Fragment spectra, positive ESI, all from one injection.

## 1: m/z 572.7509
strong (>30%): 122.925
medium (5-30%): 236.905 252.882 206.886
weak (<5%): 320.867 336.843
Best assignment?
Likely inorganic or metal-containing ion. Eluted at 182 s.

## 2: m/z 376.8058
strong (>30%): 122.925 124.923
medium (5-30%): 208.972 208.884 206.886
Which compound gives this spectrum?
Likely inorganic or metal-containing ion. Eluted at 183 s.

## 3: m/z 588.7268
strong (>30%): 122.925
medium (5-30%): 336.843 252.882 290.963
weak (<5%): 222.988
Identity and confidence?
Likely inorganic or metal-containing ion. Eluted at 184 s.

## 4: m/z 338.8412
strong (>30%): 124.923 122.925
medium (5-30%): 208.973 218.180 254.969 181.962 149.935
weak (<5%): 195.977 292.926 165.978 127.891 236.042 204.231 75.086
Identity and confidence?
Likely inorganic or metal-containing ion. Eluted at 185 s.

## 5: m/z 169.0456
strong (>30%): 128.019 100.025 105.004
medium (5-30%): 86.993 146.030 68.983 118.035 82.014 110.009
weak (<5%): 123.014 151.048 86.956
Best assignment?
Probably not a sample metabolite as such: magnesium adduct ion, MgC5H9N2O3+. Eluted at 185 s.

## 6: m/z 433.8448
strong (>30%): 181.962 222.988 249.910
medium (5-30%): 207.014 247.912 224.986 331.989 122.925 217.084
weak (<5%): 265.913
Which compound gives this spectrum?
Likely inorganic or metal-containing ion. Eluted at 186 s.

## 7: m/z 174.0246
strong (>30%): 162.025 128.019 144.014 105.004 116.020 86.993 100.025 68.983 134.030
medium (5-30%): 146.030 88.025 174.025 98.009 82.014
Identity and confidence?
Probably not a sample metabolite as such: magnesium adduct ion, MgC4H8NO5+. A better scan would help confirm this. Eluted at 187 s.

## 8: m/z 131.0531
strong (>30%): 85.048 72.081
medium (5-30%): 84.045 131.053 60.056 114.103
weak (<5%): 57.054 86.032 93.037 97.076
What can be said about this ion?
Neutral losses: CH2O2 to 85.048. Eluted at 187 s.

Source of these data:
Sample origin: Arabidopsis thaliana
Instrument: Q Exactive
Time: 1 h after wounding
Treatment: wounding
Material: leaves
Setting: far-red enriched light
Method: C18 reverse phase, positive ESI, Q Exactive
Extract: methanol-water (1:1)
Genotype: sulfotransferase 2a mutant
Project: Athaliana WT mutant 0-6h positive mode
